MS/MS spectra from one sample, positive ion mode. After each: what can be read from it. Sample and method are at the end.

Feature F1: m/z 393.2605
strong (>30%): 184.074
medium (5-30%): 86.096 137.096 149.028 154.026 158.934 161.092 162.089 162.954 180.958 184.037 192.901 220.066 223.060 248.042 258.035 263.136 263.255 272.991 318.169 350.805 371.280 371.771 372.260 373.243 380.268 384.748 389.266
Unassigned. RT = 9.3 min

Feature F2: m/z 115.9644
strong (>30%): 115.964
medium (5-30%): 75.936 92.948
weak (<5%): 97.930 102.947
Likely inorganic or metal-containing ion. This scan alone may not settle the call. RT = 9.2 min

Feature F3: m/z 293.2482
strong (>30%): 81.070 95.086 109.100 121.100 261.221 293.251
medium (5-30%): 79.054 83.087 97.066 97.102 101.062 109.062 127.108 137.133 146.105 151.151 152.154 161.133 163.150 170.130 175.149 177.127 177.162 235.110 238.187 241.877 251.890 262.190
Precursor loses CH4O to 261.221. Tentative formulas, best first: C19H33O2+ 0.75. Top candidate: [M+H]+ of C19H32O2. Under C19H33O2+: fragment formulas: 261.221 C18H29O+, 177.127 C12H17O+, 175.149 C13H19+, 161.133 C12H17+, 137.133 C10H17+, 109.100 C8H13+, 97.102 C7H13+, 95.086 C7H11+, 81.070 C6H9+, 79.054 C6H7+. RT = 9.2 min

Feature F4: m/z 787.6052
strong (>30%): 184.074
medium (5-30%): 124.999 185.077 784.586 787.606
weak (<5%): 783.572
The ion is C44H85NO8P+. Likely class: Glycerophospholipids. The selected precursor is its M+1 isotope peak. RT = 9.2 min

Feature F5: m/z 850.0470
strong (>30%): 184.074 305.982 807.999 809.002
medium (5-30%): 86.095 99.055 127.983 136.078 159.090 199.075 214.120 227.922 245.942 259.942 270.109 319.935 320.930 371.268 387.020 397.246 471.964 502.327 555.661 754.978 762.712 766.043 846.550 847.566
Precursor loses C3H6 to 807.999. RT = 9.4 min

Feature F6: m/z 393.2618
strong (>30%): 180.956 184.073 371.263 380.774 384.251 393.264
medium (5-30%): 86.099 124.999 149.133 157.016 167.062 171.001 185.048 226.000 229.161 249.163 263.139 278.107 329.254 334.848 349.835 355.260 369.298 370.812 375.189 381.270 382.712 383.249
No confident match or formula. RT = 9.3 min

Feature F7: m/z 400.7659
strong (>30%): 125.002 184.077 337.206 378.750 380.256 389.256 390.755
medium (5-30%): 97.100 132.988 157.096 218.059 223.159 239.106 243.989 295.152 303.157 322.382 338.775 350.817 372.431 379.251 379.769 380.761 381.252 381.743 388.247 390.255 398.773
Precursor loses HF to 380.761. RT = 9.3 min

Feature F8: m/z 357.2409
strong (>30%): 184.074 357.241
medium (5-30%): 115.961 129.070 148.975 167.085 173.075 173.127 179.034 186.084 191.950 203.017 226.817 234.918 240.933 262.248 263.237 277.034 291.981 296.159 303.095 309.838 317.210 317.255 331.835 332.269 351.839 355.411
Unknown. RT = 9.4 min

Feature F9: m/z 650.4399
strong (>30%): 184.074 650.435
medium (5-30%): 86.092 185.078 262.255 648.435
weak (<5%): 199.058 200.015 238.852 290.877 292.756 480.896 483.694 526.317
Likely formula C33H64NO9P ([M+H]+, ion C33H65NO9P+). Likely class: Glycerophospholipids. RT = 9.2 min.
Annotated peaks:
- 650.435 precursor
- 526.317 C24H49NO9P+
- 184.074 C5H15NO4P+

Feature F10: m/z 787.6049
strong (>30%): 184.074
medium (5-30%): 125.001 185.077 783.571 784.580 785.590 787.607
The ion is C44H85NO8P+. Likely class: Glycerophospholipids. The selected precursor is its M+1 isotope peak. RT = 9.2 min

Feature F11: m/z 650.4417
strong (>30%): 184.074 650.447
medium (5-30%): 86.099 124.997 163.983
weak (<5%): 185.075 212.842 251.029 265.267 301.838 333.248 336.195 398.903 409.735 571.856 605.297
Probably PC 25:1;O, C33H64NO9P, as [M+H]+. RT = 9.2 min.
Annotated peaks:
- 650.447 precursor
- 184.074 C5H15NO4P+

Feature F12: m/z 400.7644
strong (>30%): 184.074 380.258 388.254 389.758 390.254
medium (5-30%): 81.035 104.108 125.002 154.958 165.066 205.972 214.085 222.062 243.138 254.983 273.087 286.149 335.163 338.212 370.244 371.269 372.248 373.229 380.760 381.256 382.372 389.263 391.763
Precursor loses HF to 380.760. RT = 9.2 min

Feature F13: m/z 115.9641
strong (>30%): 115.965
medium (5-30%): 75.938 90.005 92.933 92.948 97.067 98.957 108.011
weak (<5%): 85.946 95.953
Likely inorganic or metal-containing ion. This scan alone may not settle the call. RT = 9.1 min

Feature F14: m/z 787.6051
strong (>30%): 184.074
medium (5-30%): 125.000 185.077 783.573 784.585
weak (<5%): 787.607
The ion is C44H85NO8P+. Likely class: Glycerophospholipids. The selected precursor is its M+1 isotope peak. RT = 9.2 min

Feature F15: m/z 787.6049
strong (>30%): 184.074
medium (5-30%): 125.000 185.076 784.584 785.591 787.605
The ion is C44H85NO8P+. Likely class: Glycerophospholipids. The selected precursor is its M+1 isotope peak. RT = 9.1 min

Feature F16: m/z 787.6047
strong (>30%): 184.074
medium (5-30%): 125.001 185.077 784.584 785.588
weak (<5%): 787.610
Tentative composition C44H85NO8P+. Likely class: Glycerophospholipids. The selected precursor is its M+1 isotope peak. RT = 9.2 min

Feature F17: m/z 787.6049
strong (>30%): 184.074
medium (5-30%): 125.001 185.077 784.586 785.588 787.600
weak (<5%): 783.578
The ion is C44H85NO8P+. Likely class: Glycerophospholipids. The selected precursor is its M+1 isotope peak. RT = 9.2 min

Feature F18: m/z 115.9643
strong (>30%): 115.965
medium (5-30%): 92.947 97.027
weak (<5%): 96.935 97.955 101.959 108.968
Likely inorganic or metal-containing ion. This scan alone may not settle the call. RT = 9.1 min

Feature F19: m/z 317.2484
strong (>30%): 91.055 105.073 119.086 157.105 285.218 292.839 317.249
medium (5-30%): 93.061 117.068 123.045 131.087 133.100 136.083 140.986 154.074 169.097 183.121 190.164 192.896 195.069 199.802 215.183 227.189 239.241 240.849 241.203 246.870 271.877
The ion is C21H33O2+. Much of the strong signal is not assigned to this ion. RT = 9.4 min

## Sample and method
Source: Homo sapiens
Acquired on: maXis 4G
Preparation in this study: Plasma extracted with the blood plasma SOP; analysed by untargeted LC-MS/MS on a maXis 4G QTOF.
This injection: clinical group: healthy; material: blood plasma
Data set: Nobel twin study blood plasma
